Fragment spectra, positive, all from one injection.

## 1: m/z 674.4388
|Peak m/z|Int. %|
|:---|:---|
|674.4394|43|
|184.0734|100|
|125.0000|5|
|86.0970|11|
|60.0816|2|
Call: Best ion formula, uncertain: C35H65NO9P+. Class: Glycerophospholipids. Retention time: 14.8 min.
Peak formulas, by exact mass: 86.0970 C5H12N+ | 674.4394 C35H65NO9P+ (precursor)

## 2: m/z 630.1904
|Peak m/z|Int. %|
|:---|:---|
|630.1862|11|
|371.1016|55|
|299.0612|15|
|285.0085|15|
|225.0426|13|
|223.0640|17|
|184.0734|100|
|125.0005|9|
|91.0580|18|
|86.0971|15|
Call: Likely siloxane background ion. A better scan would help confirm this. Retention time: 15.3 min.

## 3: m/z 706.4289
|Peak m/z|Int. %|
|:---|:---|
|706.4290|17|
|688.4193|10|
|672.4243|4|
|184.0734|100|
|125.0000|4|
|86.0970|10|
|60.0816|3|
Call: Best ion formula, uncertain: C35H65NO11P+. Retention time: 14.8 min.
Peak formulas, by exact mass: 86.0970 C5H12N+ | 688.4193 C35H63NO10P+ loss of H2O | 706.4290 C35H65NO11P+ (precursor)

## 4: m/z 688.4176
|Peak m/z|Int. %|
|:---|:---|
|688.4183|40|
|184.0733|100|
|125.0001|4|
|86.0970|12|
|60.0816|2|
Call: C35H63NO10P+; most likely C35H62NO10P as [M+H]+. No structure assigned. Retention time: 15.5 min.
Peak formulas, by exact mass: 86.0970 C5H12N+ | 688.4183 C35H63NO10P+ (precursor)

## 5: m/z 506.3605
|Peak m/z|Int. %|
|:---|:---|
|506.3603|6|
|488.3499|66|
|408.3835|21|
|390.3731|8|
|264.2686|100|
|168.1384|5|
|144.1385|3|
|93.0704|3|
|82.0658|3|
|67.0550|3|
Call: Likely the lipid CerP 26:1;O2 (C26H52NO6P, [M+H]+). Retention time: 15.3 min.
Peak formulas, by exact mass: 168.1384 C10H18NO+ | 264.2686 C18H34N+ | 488.3499 C26H51NO5P+ loss of H2O | 506.3603 C26H53NO6P+ (precursor)

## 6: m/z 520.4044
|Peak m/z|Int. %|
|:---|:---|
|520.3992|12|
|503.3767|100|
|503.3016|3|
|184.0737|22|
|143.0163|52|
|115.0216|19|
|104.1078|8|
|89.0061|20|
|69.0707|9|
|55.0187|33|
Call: By mass alone: 104.1078 C5H14NO+, 69.0707 C5H9+, 55.0187 C3H3O+. No confident formula. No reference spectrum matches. Retention time: 15.3 min.

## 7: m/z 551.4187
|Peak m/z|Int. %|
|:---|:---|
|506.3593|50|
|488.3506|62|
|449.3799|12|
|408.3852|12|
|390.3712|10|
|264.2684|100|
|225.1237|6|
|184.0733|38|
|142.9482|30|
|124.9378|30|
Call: C28H60N2O6P+; most likely C28H56NO6P as [M+NH4]+. No structure assigned. Retention time: 14.1 min.

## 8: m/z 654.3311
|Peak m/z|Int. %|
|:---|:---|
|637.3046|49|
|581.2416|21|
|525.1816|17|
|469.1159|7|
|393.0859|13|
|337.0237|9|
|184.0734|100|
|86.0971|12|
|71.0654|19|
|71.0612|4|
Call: Best ion formula, uncertain: C33H54NO8P2+. A better scan would help confirm this. Retention time: 14.8 min.
Peak formulas, by exact mass: 525.1816 C25H35O8P2+

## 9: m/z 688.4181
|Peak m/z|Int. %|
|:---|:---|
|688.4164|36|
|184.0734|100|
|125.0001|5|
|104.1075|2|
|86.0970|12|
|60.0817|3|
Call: C35H63NO10P+; most likely C35H62NO10P as [M+H]+. No structure assigned. Retention time: 14.1 min.
Peak formulas, by exact mass: 86.0970 C5H12N+ | 688.4164 C35H63NO10P+ (precursor)

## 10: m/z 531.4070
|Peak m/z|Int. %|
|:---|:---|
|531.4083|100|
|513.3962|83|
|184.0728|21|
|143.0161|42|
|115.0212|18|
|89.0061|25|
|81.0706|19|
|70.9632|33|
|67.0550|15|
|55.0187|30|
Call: Best ion formula, uncertain: C30H59O5S+. Retention time: 15.0 min.
Peak formulas, by exact mass: 55.0187 C3H3O+ | 67.0550 C5H7+ | 81.0706 C6H9+ | 89.0061 C3H5OS+ | 115.0212 C5H7OS+ | 143.0161 C6H7O2S+ | 531.4083 C30H59O5S+ (precursor)

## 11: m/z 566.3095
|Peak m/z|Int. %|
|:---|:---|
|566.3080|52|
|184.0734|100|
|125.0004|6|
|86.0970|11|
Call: By mass alone: 86.0970 C5H12N+. Formula candidates: C26H49NO10P+ (100% of fragment height). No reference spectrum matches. Retention time: 15.0 min.

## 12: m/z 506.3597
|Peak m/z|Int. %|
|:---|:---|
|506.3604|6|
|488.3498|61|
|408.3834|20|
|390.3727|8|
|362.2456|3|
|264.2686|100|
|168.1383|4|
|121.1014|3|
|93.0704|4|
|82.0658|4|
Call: Composition C26H53NO6P+; not identified further. Retention time: 14.3 min.

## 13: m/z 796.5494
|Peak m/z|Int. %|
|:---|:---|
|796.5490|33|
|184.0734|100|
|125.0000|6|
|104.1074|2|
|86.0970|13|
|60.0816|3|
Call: C44H79NO9P+; most likely C44H78NO9P as [M+H]+. No structure assigned. Class: Glycerophospholipids. Retention time: 14.7 min.
Peak formulas, by exact mass: 86.0970 C5H12N+ | 796.5490 C44H79NO9P+ (precursor)

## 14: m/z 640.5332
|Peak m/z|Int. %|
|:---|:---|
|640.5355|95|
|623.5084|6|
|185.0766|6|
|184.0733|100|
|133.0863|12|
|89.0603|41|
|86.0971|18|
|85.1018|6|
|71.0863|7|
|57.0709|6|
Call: By mass alone: 133.0863 C6H13O3+, 89.0603 C4H9O2+, 86.0971 C5H12N+, 85.1018 C6H13+, 71.0863 C5H11+. Commonly read as 89.0603 (polyethylene glycol unit), though other structures fit. No confident formula. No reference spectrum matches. Retention time: 14.5 min.

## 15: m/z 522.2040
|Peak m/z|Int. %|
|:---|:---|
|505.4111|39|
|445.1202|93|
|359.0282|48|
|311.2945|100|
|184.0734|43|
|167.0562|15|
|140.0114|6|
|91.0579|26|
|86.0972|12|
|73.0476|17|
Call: Likely siloxane background ion. Retention time: 14.1 min.

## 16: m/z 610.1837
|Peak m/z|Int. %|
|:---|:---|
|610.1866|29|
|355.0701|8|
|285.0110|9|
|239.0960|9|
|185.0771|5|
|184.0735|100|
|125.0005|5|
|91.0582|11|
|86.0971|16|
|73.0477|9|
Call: Likely siloxane background ion. A better scan would help confirm this. Retention time: 14.8 min.

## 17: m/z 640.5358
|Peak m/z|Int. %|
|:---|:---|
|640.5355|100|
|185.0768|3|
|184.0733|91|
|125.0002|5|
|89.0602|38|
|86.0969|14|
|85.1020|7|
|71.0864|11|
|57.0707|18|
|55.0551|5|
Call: By mass alone: 89.0602 C4H9O2+, 86.0969 C5H12N+, 85.1020 C6H13+, 71.0864 C5H11+, 57.0707 C4H9+, 55.0551 C4H7+. Commonly read as 89.0602 (polyethylene glycol unit), though other structures fit. No confident formula. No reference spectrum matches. Retention time: 13.7 min.

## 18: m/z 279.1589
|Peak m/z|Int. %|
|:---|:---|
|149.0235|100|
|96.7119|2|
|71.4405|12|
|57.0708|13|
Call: [M+H]+ of C16H22O4; a weak lead is Dibutyl phthalate, CCCCOC(=O)c1ccccc1C(=O)OCCCC or something close to it. Class: Benzene and substituted derivatives. Retention time: 14.0 min.
Peak formulas, by exact mass: 57.0708 C4H9+ | 149.0235 C8H5O3+
Structure candidates for C16H22O4 [M+H]+, most likely first: Dibutyl phthalate, CCCCOC(=O)c1ccccc1C(=O)OCCCC 41% | Diisobutyl phthalate, CC(C)COC(=O)c1ccccc1C(=O)OCC(C)C 12% | MEHP, CCCCC(CC)COC(=O)c1ccccc1C(=O)O 7% | Octyl hydrogen phthalate, CCCCCCCCOC(=O)c1ccccc1C(=O)O 5% | other 35%

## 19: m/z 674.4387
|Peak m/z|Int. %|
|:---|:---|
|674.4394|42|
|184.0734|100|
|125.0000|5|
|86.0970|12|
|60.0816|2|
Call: Best ion formula, uncertain: C35H65NO9P+. Class: Glycerophospholipids. Retention time: 13.3 min.
Peak formulas, by exact mass: 86.0970 C5H12N+ | 674.4394 C35H65NO9P+ (precursor)

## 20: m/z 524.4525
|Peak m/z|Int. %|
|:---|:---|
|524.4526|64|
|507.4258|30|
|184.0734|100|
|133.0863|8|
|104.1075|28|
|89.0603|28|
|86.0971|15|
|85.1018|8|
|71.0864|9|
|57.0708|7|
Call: Formula candidates: C32H59N3NaO+ (70% of fragment height). The first would be C32H59N3O as [M+Na]+. Assuming C32H59N3NaO+: fragments: 104.1075 C5H14NO+, 86.0971 C5H12N+, 85.1018 C6H13+, 71.0864 C5H11+, 57.0708 C4H9+. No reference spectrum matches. Retention time: 13.6 min.

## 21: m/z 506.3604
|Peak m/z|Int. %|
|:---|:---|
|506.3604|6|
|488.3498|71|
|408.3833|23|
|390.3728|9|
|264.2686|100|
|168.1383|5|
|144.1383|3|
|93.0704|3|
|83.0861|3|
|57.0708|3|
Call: Composition C26H53NO6P+; not identified further. Retention time: 13.6 min.

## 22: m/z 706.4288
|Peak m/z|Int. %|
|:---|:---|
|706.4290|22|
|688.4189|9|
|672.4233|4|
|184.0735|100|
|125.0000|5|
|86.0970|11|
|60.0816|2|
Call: Best ion formula, uncertain: C35H65NO11P+. Retention time: 14.1 min.
Peak formulas, by exact mass: 86.0970 C5H12N+ | 688.4189 C35H63NO10P+ loss of H2O | 706.4290 C35H65NO11P+ (precursor)

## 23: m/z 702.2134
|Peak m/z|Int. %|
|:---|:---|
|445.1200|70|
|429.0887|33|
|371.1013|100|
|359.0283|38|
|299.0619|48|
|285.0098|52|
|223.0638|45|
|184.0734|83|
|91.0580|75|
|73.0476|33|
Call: Likely siloxane background ion. Retention time: 14.7 min.

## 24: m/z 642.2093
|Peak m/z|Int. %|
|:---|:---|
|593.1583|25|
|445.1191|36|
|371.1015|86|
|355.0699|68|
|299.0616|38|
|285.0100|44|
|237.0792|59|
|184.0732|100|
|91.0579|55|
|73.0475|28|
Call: Likely siloxane background ion. A better scan would help confirm this. Retention time: 15.1 min.

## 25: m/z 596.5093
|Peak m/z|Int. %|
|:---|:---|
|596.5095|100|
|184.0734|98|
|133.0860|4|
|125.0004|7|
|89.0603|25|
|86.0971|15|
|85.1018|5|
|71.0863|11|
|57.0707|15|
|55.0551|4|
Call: By mass alone: 89.0603 C4H9O2+, 86.0971 C5H12N+, 85.1018 C6H13+, 71.0863 C5H11+, 57.0707 C4H9+. Commonly read as 89.0603 (polyethylene glycol unit), though other structures fit. No confident formula. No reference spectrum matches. Retention time: 14.0 min.

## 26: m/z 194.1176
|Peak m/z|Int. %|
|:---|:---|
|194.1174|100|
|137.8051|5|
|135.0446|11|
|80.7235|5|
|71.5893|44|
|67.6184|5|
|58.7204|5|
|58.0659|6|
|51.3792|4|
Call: Composition C11H16NO2+; not identified further. Retention time: 15.3 min.

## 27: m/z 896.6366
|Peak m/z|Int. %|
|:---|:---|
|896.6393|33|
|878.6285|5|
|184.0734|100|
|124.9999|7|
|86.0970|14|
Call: [M+H]+ of C50H90NO10P; a weak lead is CCCCCc1oc(CCCCCCCCCCCCC(=O)OC(COC(=O)CCCCCCCC=CCC2OC2CCCCC)COP(=O)([O-])OCC[N+](C)(C)C)c(C)c1C or something close to it. Class: Glycerophospholipids. Retention time: 15.4 min.
Peak formulas, by exact mass: 86.0970 C5H12N+ | 878.6285 C50H89NO9P+ loss of H2O | 896.6393 C50H91NO10P+ (precursor)

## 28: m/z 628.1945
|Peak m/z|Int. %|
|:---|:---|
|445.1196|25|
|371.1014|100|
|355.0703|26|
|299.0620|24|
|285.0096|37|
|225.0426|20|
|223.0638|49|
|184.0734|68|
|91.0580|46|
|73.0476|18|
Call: Likely siloxane background ion. Retention time: 13.7 min.

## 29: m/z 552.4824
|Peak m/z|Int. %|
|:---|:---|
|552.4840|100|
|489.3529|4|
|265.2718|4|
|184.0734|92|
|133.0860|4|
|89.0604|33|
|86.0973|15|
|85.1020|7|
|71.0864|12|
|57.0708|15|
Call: By mass alone: 89.0604 C4H9O2+, 86.0973 C5H12N+, 85.1020 C6H13+, 71.0864 C5H11+. Commonly read as 89.0604 (polyethylene glycol unit), though other structures fit. No confident formula. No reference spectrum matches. Retention time: 14.2 min.

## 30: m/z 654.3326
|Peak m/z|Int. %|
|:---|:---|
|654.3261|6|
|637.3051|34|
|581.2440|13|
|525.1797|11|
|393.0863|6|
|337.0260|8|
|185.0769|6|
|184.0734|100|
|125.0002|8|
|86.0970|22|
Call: Best ion formula, uncertain: C33H54NO8P2+. Retention time: 13.6 min.
Peak formulas, by exact mass: 337.0260 C11H15O8P2+ | 393.0863 C15H23O8P2+ | 581.2440 C29H43O8P2+ loss of C4H11N

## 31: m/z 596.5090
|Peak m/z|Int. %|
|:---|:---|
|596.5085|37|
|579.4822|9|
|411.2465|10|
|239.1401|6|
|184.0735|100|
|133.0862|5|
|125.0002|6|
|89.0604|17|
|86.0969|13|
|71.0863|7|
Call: By mass alone: 133.0862 C6H13O3+, 89.0604 C4H9O2+, 86.0969 C5H12N+, 71.0863 C5H11+. Commonly read as 89.0604 (polyethylene glycol unit), though other structures fit. No confident formula. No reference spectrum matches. Retention time: 14.7 min.

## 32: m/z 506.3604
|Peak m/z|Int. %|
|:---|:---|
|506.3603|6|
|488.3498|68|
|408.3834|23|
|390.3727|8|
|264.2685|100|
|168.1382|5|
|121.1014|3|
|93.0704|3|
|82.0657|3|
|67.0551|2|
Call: Composition C26H53NO6P+; not identified further. Retention time: 14.8 min.

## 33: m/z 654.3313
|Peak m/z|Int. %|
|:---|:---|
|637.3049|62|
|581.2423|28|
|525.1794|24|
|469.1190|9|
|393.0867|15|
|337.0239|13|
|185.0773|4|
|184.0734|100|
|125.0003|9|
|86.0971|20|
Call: Best ion formula, uncertain: C33H54NO8P2+. Retention time: 15.1 min.
Peak formulas, by exact mass: 337.0239 C11H15O8P2+ | 393.0867 C15H23O8P2+ | 469.1190 C21H27O8P2+

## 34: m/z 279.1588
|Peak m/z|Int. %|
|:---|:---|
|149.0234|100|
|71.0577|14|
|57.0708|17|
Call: C16H23O4+; most likely C16H22O4 as [M+H]+. No structure assigned. Class: Benzene and substituted derivatives. Retention time: 14.8 min.
Peak formulas, by exact mass: 57.0708 C4H9+ | 149.0234 C8H5O3+
Structure candidates for C16H22O4 [M+H]+, most likely first: Dibutyl phthalate, CCCCOC(=O)c1ccccc1C(=O)OCCCC 30% | Diisobutyl phthalate, CC(C)COC(=O)c1ccccc1C(=O)OCC(C)C 12% | other 58%

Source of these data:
MS platform: Q Exactive
Preparation in this study: Mouse whole brain chloroform lipid extract diluted 3x; reverse phase LC, Q Exactive, positive electrospray, MS/MS with inclusion list at several collision energies.
Run type: standard
Method: reverse phase LC, Q Exactive, positive mode
Material: lipid standard mix
Dataset: MetaboLights MTBLS378 - GNPS FDR-controlled metabolite annotation for high-resolution imaging mass spectrometry imaging MS (LC-MS assay)
Accession: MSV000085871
